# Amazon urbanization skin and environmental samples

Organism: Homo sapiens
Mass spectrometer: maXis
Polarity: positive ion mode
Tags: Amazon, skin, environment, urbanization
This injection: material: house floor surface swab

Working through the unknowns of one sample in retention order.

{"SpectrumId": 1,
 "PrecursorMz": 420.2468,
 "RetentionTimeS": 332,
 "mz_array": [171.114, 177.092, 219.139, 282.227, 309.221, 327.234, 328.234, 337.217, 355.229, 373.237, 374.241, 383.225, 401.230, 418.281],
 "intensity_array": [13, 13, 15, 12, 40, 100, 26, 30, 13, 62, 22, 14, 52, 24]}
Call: Formula: undetermined. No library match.

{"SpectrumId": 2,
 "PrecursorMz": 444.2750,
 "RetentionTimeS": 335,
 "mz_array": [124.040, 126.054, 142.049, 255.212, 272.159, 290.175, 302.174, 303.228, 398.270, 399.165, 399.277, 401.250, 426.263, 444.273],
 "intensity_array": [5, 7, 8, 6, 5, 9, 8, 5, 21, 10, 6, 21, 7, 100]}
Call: Tentative composition C26H38NO5+.

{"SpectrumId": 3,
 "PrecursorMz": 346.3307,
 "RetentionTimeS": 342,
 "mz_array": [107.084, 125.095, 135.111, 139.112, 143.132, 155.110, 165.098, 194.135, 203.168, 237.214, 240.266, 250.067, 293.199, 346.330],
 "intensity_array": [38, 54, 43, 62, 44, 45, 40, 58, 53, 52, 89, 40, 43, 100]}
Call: Tentative composition C20H44NO3+. Much of the strong signal is not assigned to this ion.

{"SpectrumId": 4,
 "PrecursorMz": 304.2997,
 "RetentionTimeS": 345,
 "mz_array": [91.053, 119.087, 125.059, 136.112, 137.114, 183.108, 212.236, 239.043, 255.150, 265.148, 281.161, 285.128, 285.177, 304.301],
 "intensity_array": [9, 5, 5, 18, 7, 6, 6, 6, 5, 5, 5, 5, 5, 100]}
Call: Tentative composition C21H38N+.

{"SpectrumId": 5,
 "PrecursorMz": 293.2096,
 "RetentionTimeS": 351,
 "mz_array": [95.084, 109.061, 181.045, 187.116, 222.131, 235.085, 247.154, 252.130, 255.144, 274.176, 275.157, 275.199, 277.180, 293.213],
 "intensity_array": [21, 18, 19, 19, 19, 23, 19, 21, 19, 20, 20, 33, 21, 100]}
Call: Ion formula C18H29O3+; adduct and structure open. A better scan would help confirm this. Much of the strong signal is not assigned to this ion.

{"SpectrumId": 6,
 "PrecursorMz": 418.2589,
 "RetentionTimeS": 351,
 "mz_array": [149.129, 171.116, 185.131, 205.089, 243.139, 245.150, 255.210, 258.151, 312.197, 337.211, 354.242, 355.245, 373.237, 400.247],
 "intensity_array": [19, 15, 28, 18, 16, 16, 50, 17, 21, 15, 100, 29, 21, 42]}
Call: Tentative composition C24H36NO5+. (p = 0.81).
Peak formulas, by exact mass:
400.247 = C24H34NO4+ (loss of H2O)
373.237 = C23H33O4+ (loss of CH3NO)
354.242 = C23H32NO2+ (loss of CH2O2 + H2O)
312.197 = C20H26NO2+
255.210 = C19H27+
243.139 = C16H19O2+
205.089 = C15H11N+•
171.116 = C13H15+

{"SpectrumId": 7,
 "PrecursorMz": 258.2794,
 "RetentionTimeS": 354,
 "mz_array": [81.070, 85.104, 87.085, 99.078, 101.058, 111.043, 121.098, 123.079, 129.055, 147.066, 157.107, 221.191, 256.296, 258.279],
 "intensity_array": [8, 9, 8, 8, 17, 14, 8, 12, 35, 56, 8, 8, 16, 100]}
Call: Tentative composition C16H36NO+.

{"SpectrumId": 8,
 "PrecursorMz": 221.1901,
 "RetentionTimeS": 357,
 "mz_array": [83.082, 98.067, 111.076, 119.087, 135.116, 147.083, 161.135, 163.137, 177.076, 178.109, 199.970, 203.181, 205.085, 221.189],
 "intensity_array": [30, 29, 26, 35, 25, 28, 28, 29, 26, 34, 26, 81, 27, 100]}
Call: Ion formula C15H25O+; adduct and structure open. Much of the strong signal is not assigned to this ion.

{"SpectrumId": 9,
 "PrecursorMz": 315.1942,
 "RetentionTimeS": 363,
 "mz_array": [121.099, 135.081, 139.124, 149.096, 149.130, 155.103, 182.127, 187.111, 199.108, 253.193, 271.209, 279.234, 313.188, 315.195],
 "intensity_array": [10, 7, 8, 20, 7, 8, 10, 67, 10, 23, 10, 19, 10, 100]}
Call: [M+H]+ of C20H26O3; a weak lead is CC(C)c1ccc2c(c1)C(=O)CC1C(C)(C(=O)O)CCCC21C or something close to it. A better scan would help confirm this. (p = 0.60).
Candidates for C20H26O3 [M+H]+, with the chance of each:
CC(C)c1ccc2c(c1)C(=O)CC1C(C)(C(=O)O)CCCC21C: 43%
CC(C)c1ccc2c(c1)C(=O)CC1C(C)(C)CCCC21C(=O)O: 4%
CC(C)c1ccc2c(c1)C(=O)CC1C(C)(OC=O)CCCC21C: 3%
CC(C)c1ccc2c(c1)CC(=O)C1C(C)(C(=O)O)CCCC21C: 3%
CC(C)c1ccc2c(c1)C(=O)CC1(C)C(C(=O)O)CCCC21C: 3%
not listed: 44%
Peak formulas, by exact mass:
315.195 = C20H27O3+ precursor
253.193 = C19H25+ (loss of CH2O3)
187.111 = C13H15O+
149.096 = C10H13O+
135.081 = C9H11O+

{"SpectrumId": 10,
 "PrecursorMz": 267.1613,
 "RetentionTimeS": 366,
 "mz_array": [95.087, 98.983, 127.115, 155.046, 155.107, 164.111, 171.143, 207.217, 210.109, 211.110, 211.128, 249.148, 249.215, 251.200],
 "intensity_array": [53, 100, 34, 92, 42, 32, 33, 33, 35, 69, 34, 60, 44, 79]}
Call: Small ions: 155.107 C9H15O2+. Formula: undetermined. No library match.

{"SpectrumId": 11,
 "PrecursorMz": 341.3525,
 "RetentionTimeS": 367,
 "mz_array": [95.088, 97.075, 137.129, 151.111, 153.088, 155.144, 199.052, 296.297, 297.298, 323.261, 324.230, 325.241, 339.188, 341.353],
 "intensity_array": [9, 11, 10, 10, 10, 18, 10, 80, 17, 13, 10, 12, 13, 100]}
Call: Small ions: 97.075 C5H9N2+. Formula: undetermined. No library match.

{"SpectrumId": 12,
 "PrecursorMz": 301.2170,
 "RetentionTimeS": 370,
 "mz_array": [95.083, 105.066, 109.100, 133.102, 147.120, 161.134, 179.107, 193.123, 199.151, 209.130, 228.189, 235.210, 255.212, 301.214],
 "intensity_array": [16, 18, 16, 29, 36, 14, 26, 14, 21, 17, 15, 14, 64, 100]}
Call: Ion formula C20H29O2+; adduct and structure open.

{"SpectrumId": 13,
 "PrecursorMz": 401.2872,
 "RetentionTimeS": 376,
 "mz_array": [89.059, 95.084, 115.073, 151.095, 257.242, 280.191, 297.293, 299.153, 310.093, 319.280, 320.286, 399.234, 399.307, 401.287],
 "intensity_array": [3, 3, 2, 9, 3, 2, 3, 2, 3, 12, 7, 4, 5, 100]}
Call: Small ions: 89.059 C4H9O2+. Often a marker: 89.059 (polyethylene glycol unit); isomers are possible. Formula: undetermined. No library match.

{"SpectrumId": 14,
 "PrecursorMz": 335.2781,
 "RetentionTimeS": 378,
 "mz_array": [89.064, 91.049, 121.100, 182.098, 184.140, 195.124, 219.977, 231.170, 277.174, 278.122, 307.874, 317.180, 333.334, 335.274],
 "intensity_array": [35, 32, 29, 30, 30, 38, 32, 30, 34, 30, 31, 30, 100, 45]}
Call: Tentative composition C18H39O5+. A better scan would help confirm this. Much of the strong signal is not assigned to this ion.

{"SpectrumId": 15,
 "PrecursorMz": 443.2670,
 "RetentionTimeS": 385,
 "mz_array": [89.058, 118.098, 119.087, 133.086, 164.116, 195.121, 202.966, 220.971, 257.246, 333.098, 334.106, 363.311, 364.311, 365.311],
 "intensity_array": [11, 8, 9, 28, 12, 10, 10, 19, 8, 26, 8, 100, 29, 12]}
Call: Tentative composition C20H43O8S+. (p = 0.57).
Candidates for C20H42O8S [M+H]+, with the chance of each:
CCCCCCCCCCCCOCCOCCOCCOCCOS(=O)(=O)O: 48%
not listed: 52%
Peak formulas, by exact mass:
363.311 = C20H43O5+ (loss of SO3)
257.246 = C16H33O2+
195.121 = C12H19S+
133.086 = C6H13O3+

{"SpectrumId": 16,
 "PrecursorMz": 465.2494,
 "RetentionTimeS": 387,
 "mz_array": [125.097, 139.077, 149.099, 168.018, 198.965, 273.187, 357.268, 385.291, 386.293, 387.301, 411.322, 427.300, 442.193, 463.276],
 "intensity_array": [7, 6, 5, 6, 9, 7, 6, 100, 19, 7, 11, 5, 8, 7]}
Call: Losses from the precursor: SO3 to 385.291. Small ions: 125.097 C8H13O+. Formula: undetermined. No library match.

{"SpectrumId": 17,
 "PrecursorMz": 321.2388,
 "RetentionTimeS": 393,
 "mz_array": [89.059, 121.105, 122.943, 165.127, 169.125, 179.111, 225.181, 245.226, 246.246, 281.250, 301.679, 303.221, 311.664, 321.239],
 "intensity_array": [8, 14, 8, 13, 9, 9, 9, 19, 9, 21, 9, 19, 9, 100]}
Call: Tentative composition C18H34NaO3+. This spectrum alone may not be enough to confirm it.

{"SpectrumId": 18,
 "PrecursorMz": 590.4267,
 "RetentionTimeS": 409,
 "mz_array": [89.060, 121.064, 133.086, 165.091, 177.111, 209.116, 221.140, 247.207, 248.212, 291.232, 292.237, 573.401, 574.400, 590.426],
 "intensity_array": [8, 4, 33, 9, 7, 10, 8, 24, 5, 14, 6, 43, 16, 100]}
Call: [M+NH4]+ of C31H56O9; a weak lead is CCCCCCCCCc1ccc(OCCOCCOCCOCCOCCOCCOCCOCCO)cc1 or something close to it. (p = 0.50).
Candidates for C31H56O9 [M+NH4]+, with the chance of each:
CCCCCCC(C)(C)c1ccc(OCCOCCOCCOCCOCCOCCOCCOCCO)cc1: 19%
CCCCCCCCCc1ccc(OCCOCCOCCOCCOCCOCCOCCOCCO)cc1: 18%
not listed: 63%
Peak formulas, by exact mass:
590.426 = C31H60NO9+ precursor
573.401 = C31H57O9+ (loss of NH3)
291.232 = C19H31O2+
247.207 = C17H27O+
165.091 = C10H13O2+
121.064 = C8H9O+

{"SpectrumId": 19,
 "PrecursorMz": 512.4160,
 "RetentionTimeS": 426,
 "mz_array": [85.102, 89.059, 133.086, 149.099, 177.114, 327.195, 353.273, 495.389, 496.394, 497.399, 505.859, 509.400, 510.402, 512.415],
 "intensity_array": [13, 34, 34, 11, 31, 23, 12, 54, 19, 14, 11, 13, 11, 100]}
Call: Tentative composition C26H58NO8+.

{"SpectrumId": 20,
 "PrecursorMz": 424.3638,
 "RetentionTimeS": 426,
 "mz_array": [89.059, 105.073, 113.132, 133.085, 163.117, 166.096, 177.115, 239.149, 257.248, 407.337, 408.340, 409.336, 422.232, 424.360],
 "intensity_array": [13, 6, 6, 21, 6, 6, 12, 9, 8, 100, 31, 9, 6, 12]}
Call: Likely Laureth-5, CCCCCCCCCCCCOCCOCCOCCOCCOCCO or a close isomer (C22H46O6, [M+NH4]+). (p = 0.80).
Candidates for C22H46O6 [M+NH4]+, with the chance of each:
Laureth-5, CCCCCCCCCCCCOCCOCCOCCOCCOCCO: 80%
not listed: 20%
Peak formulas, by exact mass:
424.360 = C22H50NO6+ precursor
407.337 = C22H47O6+ (loss of NH3)
239.149 = C10H23O6+
113.132 = C8H17+

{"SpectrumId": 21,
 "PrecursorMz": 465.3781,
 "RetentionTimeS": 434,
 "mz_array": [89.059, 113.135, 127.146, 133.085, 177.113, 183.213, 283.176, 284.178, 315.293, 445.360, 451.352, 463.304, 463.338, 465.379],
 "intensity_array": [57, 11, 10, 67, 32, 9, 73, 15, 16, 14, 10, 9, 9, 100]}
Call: Tentative composition C25H53O7+. This spectrum alone may not be enough to confirm it. (p = 0.52).
Candidates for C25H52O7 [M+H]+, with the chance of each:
CCCCCCCCCCCCCOCCOCCOCCOCCOCCOCCO: 24%
CC(C)CCCCCCCCCCOCCOCCOCCOCCOCCOCCO: 3%
not listed: 73%
Peak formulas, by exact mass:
465.379 = C25H53O7+ precursor
283.176 = C12H27O7+

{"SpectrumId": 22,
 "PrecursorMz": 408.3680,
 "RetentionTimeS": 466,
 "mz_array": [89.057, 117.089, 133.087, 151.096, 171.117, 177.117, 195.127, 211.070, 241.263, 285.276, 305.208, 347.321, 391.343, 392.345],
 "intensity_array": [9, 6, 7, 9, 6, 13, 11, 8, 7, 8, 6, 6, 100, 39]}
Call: Tentative composition C22H50NO5+. This spectrum alone may not be enough to confirm it. (p = 0.51).
Candidates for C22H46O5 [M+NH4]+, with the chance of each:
2-[2-[2-(2-tetradecoxyethoxy)ethoxy]ethoxy]ethanol, CCCCCCCCCCCCCCOCCOCCOCCOCCO: 13%
not listed: 87%
Peak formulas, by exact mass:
391.343 = C22H47O5+ (loss of NH3)
151.096 = C6H15O4+

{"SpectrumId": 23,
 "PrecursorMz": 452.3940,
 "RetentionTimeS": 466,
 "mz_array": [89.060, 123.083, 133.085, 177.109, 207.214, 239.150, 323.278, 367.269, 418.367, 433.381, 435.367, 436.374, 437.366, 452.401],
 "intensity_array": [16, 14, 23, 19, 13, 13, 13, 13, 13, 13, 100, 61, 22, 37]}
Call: Losses from the precursor: NH3 to 435.367. Small ions: 89.060 C4H9O2+. Often a marker: 89.060 (polyethylene glycol unit); isomers are possible. Formula: undetermined. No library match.

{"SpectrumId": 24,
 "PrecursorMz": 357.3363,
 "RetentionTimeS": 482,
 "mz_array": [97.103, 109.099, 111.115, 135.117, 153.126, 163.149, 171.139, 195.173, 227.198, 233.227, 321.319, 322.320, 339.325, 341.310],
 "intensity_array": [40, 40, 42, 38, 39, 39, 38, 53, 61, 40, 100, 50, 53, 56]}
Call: Ion formula C22H45O3+; adduct and structure open. Another ion of the same compound would help confirm this.

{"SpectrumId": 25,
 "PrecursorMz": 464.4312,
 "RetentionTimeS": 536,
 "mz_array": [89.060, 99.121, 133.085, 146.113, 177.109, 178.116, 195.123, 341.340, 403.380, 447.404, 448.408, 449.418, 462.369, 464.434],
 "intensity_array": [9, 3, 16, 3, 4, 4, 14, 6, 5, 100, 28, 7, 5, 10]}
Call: Losses from the precursor: NH3 to 447.404. Small ions: 89.060 C4H9O2+. Formula: undetermined. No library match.

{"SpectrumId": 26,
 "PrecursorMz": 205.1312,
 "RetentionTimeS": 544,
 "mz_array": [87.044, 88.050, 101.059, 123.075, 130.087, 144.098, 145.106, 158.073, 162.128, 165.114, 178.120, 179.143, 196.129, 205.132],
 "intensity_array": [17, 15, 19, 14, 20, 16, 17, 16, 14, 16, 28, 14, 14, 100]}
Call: Tentative composition C10H18N2NaO+. This spectrum alone may not be enough to confirm it. Much of the strong signal is not assigned to this ion.

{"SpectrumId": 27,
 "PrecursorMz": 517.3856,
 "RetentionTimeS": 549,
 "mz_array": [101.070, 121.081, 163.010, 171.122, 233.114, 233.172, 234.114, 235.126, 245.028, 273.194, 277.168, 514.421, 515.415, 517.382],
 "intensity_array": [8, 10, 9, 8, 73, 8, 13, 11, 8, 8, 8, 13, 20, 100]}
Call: Small ions: 101.070 C4H9N2O+. Formula: undetermined. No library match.

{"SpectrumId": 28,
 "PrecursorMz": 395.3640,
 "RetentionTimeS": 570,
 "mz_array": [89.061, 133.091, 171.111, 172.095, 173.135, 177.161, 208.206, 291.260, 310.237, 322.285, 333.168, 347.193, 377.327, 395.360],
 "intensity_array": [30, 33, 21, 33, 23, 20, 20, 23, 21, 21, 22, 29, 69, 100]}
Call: Tentative composition C24H47N2O2+. This spectrum alone may not be enough to confirm it.

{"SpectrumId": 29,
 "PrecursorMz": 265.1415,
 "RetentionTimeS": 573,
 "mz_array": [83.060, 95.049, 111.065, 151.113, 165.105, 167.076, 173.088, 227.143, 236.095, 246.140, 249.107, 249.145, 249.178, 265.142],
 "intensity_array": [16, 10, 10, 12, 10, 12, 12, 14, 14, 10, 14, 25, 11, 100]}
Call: Small ions: 111.065 C4H7N4+, 83.060 C4H7N2+. Formula: undetermined. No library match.
